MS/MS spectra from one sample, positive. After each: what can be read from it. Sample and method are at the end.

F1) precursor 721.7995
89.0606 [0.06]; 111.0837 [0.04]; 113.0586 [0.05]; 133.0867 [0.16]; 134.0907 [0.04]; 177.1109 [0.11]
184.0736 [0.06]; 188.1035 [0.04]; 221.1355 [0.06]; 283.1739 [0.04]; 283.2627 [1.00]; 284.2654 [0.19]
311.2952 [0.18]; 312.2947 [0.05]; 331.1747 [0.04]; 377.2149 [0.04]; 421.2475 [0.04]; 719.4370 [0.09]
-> Low-mass fragments fit 89.0606 C4H9O2+. Formula: undetermined. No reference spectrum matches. RT = 7.0 min

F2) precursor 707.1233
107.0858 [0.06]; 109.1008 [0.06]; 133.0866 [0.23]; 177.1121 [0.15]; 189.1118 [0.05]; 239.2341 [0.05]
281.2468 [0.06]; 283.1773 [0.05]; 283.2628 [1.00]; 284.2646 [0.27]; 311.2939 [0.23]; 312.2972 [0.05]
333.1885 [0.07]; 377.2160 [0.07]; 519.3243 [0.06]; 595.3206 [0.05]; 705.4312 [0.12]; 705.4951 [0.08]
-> Low-mass fragments fit 109.1008 C8H13+, 107.0858 C8H11+. Formula: undetermined. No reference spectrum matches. RT = 7.0 min

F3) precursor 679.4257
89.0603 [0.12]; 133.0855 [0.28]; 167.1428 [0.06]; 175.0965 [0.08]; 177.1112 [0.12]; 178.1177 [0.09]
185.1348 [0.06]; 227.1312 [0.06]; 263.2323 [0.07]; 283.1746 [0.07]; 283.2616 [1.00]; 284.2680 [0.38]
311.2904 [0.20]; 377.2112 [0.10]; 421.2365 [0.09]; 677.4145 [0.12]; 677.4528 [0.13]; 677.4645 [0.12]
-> Low-mass fragments fit 89.0603 C4H9O2+. Formula: undetermined. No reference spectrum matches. RT = 7.0 min

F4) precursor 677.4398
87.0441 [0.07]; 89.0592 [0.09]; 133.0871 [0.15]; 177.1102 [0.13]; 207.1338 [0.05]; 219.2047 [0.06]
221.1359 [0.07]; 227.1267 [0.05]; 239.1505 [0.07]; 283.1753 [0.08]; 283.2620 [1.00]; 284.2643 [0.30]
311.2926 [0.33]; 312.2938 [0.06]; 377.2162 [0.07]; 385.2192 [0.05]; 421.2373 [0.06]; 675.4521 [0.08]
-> Low-mass fragments fit 89.0592 C4H9O2+, 87.0441 C4H7O2+. Formula: undetermined. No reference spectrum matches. RT = 7.0 min

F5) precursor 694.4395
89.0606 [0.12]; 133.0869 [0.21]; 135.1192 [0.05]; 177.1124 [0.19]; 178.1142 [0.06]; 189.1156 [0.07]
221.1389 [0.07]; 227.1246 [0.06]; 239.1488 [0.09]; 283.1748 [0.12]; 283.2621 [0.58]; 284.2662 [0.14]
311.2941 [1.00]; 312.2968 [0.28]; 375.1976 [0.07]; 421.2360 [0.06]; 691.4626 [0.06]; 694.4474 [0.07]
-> Low-mass fragments fit 89.0606 C4H9O2+. Formula: undetermined. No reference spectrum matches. RT = 7.0 min

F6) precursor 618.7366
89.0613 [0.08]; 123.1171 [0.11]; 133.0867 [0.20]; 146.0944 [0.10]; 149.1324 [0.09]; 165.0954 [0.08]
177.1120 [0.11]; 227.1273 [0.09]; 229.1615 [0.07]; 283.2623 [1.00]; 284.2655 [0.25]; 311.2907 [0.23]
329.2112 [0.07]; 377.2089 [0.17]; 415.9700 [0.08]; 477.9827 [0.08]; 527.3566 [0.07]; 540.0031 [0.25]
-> Low-mass fragments fit 149.1324 C11H17+, 123.1171 C9H15+. Formula: undetermined. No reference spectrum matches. RT = 7.1 min

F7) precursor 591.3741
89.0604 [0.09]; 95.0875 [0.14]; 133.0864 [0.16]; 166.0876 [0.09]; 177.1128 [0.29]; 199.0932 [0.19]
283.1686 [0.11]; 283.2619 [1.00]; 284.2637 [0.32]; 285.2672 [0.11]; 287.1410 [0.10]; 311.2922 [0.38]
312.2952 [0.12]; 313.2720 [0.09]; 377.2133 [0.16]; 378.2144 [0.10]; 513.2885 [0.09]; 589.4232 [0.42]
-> Low-mass fragments fit 89.0604 C4H9O2+. Formula: undetermined. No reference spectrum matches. RT = 7.1 min

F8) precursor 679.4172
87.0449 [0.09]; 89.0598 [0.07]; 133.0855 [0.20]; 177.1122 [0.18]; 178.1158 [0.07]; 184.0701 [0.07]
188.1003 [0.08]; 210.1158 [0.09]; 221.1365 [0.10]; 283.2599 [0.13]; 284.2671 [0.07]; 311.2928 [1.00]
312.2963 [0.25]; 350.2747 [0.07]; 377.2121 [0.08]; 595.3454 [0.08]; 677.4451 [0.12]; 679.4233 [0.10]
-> Low-mass fragments fit 89.0598 C4H9O2+, 87.0449 C4H7O2+. Formula: undetermined. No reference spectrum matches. RT = 7.1 min

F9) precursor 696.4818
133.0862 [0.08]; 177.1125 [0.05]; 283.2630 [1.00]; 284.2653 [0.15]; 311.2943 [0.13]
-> Tentative formulas, best first: C35H71NO10P+, score 0.35. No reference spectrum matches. RT = 7.2 min

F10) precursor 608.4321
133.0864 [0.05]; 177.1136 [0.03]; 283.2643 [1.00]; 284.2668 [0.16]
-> Ion formula probably C29H63NNaO10+. Another ion of the same compound would help confirm this. RT = 7.2 min

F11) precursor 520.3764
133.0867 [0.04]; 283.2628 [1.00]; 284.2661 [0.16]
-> Tentative formulas, best first: C27H55NO6P+, score 0.57. Top candidate: [M+H]+ of C27H54NO6P. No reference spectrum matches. RT = 7.3 min

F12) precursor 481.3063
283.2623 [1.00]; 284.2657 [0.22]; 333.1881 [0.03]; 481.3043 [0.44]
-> Tentative formulas, best first: C29H41N2O4+, score 0.19. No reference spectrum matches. RT = 7.4 min

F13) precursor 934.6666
89.0608 [0.04]; 133.0863 [0.11]; 177.1123 [0.05] C8H17O4+; 283.1746 [0.04] C12H27O7+; 283.2628 [1.00]; 284.2656 [0.20]
285.2682 [0.04]; 934.6701 [0.10] C46H96NO17+ (precursor)
-> Tentatively CCCCCCCCCCCCCCCC(=O)OCCOCCOCCOCCOCCOCCOCCOCCOCCOCCOCCOCCOCCOCCOCCO or a related isomer (C46H92O17, [M+NH4]+). Likely class: Fatty Acyls. RT = 7.4 min.
Chance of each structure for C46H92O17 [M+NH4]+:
0.69 CCCCCCCCCCCCCCCC(=O)OCCOCCOCCOCCOCCOCCOCCOCCOCCOCCOCCOCCOCCOCCOCCO
0.31 other

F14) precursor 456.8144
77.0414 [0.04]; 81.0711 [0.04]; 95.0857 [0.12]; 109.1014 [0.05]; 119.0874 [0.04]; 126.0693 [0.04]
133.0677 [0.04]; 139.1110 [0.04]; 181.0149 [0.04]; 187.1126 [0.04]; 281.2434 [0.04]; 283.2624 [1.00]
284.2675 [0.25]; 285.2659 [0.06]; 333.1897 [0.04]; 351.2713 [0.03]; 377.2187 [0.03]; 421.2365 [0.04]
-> Low-mass fragments fit 109.1014 C8H13+, 95.0857 C7H11+. Formula: undetermined. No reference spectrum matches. RT = 7.4 min

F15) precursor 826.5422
89.0618 [0.06]; 95.0845 [0.04]; 133.0867 [0.07]; 144.0798 [0.06] C10H10N+; 153.0920 [0.04]; 177.1101 [0.10]
183.0543 [0.03]; 184.0698 [0.05]; 221.1423 [0.04]; 245.1395 [0.03]; 283.2632 [1.00]; 284.2658 [0.15]
311.2929 [0.22]; 312.2975 [0.11]; 327.2899 [0.04]; 822.8685 [0.04]; 823.5175 [0.35]; 824.5211 [0.23]
-> Tentatively the lipid PC 40:9;O (C48H78NO9P, [M+H-H2O]+). This scan alone may not settle the call. RT = 7.4 min

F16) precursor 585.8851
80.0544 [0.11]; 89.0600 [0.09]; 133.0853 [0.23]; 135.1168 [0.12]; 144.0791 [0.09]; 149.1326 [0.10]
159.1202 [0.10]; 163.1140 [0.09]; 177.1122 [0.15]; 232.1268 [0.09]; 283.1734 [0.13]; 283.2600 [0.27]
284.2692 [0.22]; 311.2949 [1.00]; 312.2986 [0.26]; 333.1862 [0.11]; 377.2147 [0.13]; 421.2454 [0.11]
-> Low-mass fragments fit 149.1326 C11H17+, 135.1168 C10H15+, 89.0600 C4H9O2+. Formula: undetermined. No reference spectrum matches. RT = 7.4 min

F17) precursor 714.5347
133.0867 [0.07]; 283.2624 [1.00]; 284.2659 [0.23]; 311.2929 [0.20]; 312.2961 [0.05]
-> Likely CCCCCCCCCCCCCCCC(=O)OCCOCCOCCOCCOCCOCCOCCOCCOCCOCCO or a close isomer (C36H72O12, [M+NH4]+). Likely class: Fatty Acyls. RT = 7.5 min.
Chance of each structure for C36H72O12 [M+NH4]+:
0.72 CCCCCCCCCCCCCCCC(=O)OCCOCCOCCOCCOCCOCCOCCOCCOCCOCCO
0.28 other

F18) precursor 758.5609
89.0608 [0.09] C4H9O2+; 133.0870 [0.09]; 177.1105 [0.13]; 184.0733 [0.09]; 221.1352 [0.05]; 227.1243 [0.05]
265.1692 [0.04]; 283.1763 [0.07] C12H27O7+; 283.2623 [1.00]; 284.2646 [0.18]; 311.2947 [0.61]; 312.2966 [0.20]
313.2958 [0.03]; 327.1982 [0.04]; 377.2196 [0.04]; 527.3345 [0.04]; 537.2772 [0.04]; 756.4526 [0.04]
-> Tentatively CCCCCCCCCCCCCCCC(=O)OCCOCCOCCOCCOCCOCCOCCOCCOCCOCCOCCO or a related isomer (C38H76O13, [M+NH4]+). RT = 7.5 min.
Chance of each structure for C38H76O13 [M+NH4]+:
0.61 CCCCCCCCCCCCCCCC(=O)OCCOCCOCCOCCOCCOCCOCCOCCOCCOCCOCCO
0.39 other

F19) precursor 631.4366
109.0996 [0.10]; 117.0899 [0.10]; 119.0873 [0.08]; 163.1114 [0.08] C11H15O+; 193.0886 [0.08]; 283.2150 [0.08]
283.2618 [1.00]; 284.2652 [0.14]; 297.2773 [0.13] C19H37O2+; 311.2949 [0.75]; 312.2967 [0.24]; 333.1659 [0.08]
334.2061 [0.09]; 377.2144 [0.11] C16H34NaO8+; 443.2600 [0.08] C21H40NaO8+; 463.3152 [0.09]; 629.4185 [0.09]; 631.4396 [0.32] C32H64NaO10+ (precursor)
-> Ion formula probably C32H64NaO10+. Another ion of the same compound would help confirm this. RT = 7.5 min

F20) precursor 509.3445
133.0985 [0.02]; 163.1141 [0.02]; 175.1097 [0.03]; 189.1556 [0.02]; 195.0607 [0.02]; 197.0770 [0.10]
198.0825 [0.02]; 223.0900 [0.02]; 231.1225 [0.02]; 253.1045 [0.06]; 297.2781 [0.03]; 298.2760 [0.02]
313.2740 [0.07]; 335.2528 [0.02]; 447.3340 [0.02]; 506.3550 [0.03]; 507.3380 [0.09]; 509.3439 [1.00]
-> Ion formula probably C27H50NaO7+. RT = 7.6 min

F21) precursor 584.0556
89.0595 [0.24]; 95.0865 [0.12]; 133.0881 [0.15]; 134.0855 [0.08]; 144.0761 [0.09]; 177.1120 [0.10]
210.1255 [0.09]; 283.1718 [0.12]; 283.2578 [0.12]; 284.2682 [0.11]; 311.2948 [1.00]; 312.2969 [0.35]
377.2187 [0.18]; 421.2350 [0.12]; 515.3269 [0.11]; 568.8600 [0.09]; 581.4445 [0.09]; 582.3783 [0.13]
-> Low-mass fragments fit 144.0761 C5H10N3O2+, 95.0865 C7H11+, 89.0595 C4H9O2+. Commonly read as 89.0595 (polyethylene glycol unit), though other structures fit. Formula: undetermined. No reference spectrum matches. RT = 7.6 min

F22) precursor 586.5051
133.0874 [0.04]; 280.2625 [0.06] C18H34NO+; 311.2930 [1.00]; 312.2964 [0.27]; 313.3003 [0.09]; 583.3682 [0.13]
583.8750 [0.12]; 584.3740 [0.08]
-> Ion formula probably C34H68NO6+. RT = 7.8 min

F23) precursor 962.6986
133.0865 [0.09]; 177.1129 [0.06] C8H17O4+; 283.2629 [0.12]; 311.2937 [1.00]; 312.2983 [0.22]; 313.3006 [0.06]
946.6689 [0.04]; 962.6968 [0.09] C48H100NO17+ (precursor)
-> Likely formula C48H96O17 ([M+NH4]+, ion C48H100NO17+). RT = 7.9 min.
Chance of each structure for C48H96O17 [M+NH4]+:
0.16 CCCCCCCCCCCCCCCCCC(=O)OCCOCCOCCOCCOCCOCCOCCOCCOCCOCCOCCOCCOCCOCCOCCO (in silico)
0.84 other

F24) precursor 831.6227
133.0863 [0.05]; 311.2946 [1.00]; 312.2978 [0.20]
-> Likely formula C42H84O14 ([M+NH4]+, ion C42H88NO14+). Likely class: Fatty Acyls. What was isolated is the M+1 isotope of that ion. RT = 8.0 min

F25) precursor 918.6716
89.0605 [0.04] C4H9O2+; 131.0747 [0.03]; 133.0860 [0.09]; 177.1101 [0.07]; 221.1381 [0.04] C10H21O5+; 283.1755 [0.03]
283.2620 [0.34]; 284.2648 [0.08]; 285.2654 [0.04]; 311.2936 [1.00]; 312.2975 [0.20]; 313.3043 [0.03]
334.1881 [0.03]; 355.3203 [0.04] C22H43O3+; 493.3467 [0.04]; 505.3455 [0.04]; 836.5772 [0.03]; 918.6627 [0.07] C46H96NO16+ (precursor)
-> Tentatively CCCCCCCCCCCCCCCCCC(=O)OCCOCCOCCOCCOCCOCCOCCOCCOCCOCCOCCOCCOCCOCCO or a related isomer (C46H92O16, [M+NH4]+). RT = 8.0 min.
Chance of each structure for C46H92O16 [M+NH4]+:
0.58 CCCCCCCCCCCCCCCCCC(=O)OCCOCCOCCOCCOCCOCCOCCOCCOCCOCCOCCOCCOCCOCCO
0.42 other

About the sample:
Organism: Homo sapiens
Instrument: maXis
Preparation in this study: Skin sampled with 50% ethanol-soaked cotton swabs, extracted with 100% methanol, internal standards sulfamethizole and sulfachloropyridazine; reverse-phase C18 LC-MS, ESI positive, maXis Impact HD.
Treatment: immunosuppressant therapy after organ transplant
Clinical group: transplant recipients, chronic illness
Method: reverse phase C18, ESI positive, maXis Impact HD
Extract: methanol 100%
Title: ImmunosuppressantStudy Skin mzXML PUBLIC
